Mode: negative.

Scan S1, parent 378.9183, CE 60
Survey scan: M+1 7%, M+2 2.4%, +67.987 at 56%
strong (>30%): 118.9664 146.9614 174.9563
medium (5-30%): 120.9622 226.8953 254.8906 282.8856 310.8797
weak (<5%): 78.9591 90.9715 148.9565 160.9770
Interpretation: Likely inorganic or metal-containing ion. Confidence 0.80. RT = 13.1 min

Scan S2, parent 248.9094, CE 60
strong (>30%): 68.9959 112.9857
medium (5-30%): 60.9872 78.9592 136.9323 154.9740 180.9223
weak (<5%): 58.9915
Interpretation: Likely inorganic or metal-containing ion. Confidence 0.80. The spectrum may be mixed. RT = 13.2 min

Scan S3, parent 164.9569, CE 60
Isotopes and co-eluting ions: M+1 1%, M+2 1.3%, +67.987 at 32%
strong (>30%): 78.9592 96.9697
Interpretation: [M+Na-2H]- of CH5O6P; a weak lead is dihydroxymethyl dihydrogen phosphate, O=P(O)(O)OC(O)O or something close to it. Another ion of the same compound would help confirm this. Confidence 0.51. RT = 13.1 min.
Fragment ions: 78.9592 O3P- (loss of CH3NaO3); 96.9697 H2O4P- (loss of CHNaO2)

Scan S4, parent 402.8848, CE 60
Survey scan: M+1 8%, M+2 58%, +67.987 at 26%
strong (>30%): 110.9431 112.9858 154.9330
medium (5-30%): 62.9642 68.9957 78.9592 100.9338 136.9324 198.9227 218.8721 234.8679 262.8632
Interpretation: Likely inorganic or metal-containing ion. Confidence 0.80. RT = 13.1 min

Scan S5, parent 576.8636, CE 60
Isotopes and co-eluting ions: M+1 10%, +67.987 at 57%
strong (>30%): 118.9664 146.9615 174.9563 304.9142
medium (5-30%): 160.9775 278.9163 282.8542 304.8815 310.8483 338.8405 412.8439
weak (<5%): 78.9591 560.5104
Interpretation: Likely inorganic or metal-containing ion. Confidence 0.80. RT = 13.1 min

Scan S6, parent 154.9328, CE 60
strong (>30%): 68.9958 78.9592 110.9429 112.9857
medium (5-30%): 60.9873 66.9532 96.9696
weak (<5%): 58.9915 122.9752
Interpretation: Likely inorganic or metal-containing ion. Confidence 0.80. RT = 13.2 min

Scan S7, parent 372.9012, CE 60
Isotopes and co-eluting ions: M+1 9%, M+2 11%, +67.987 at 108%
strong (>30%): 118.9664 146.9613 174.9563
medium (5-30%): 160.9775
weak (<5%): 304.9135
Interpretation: Likely inorganic or metal-containing ion. Confidence 0.80. RT = 13.1 min

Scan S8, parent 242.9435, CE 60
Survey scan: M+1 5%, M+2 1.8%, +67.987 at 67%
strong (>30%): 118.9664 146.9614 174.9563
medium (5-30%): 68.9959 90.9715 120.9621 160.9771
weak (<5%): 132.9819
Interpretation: Likely inorganic or metal-containing ion. Confidence 0.80. RT = 13.1 min

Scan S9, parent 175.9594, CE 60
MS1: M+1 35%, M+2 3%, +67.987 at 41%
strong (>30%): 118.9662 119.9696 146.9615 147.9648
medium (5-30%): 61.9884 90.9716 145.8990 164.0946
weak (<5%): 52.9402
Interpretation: Likely inorganic or metal-containing ion. Confidence 0.80. RT = 13.1 min

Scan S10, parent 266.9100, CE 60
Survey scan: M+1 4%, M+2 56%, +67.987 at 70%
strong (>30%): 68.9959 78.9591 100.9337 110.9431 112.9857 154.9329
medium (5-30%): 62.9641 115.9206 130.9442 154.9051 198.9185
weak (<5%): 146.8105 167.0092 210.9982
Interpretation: Likely inorganic or metal-containing ion. Confidence 0.80. RT = 13.2 min

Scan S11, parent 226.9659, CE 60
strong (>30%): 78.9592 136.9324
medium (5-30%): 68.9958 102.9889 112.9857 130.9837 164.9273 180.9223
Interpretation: Likely inorganic or metal-containing ion. Confidence 0.80. The spectrum may be mixed. RT = 13.1 min

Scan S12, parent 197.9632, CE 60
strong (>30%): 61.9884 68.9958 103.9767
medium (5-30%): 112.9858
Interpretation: Reads as salt cluster ion (C2NO5F3Na-). Confidence 0.97. RT = 13.2 min

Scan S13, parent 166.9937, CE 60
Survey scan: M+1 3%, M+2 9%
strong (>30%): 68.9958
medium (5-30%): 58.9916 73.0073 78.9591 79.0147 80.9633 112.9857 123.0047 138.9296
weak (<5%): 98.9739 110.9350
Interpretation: [M-H]- of C3H2F6O, probably Hexafluoro-2-propanol, OC(C(F)(F)F)C(F)(F)F. Confidence 0.72. RT = 13.2 min.
Fragment ions: 68.9958 CF3- (loss of C2HF3O)
Ranked candidates for C3H2F6O [M-H]-: Hexafluoro-2-propanol, OC(C(F)(F)F)C(F)(F)F 72%; not listed 28%

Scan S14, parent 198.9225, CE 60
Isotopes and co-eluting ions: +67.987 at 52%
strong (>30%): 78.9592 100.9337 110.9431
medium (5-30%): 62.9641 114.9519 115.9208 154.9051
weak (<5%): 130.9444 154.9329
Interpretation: Likely inorganic or metal-containing ion. Confidence 0.80. RT = 13.1 min

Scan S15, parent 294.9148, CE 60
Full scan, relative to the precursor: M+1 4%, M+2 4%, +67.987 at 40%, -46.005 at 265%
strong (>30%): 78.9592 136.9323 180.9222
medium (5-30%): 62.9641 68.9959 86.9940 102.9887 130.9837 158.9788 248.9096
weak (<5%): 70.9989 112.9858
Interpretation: Likely inorganic or metal-containing ion. Confidence 0.80. RT = 13.1 min

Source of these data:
Organism: Quercus ilex
Instrument: Thermo Q Exactive Orbitrap
Preparation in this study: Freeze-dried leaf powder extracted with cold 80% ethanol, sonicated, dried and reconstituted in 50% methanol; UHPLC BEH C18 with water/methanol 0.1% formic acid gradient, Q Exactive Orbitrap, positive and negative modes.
Time: day 12
Method: negative mode
Treatment: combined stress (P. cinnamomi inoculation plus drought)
Material: leaf
Run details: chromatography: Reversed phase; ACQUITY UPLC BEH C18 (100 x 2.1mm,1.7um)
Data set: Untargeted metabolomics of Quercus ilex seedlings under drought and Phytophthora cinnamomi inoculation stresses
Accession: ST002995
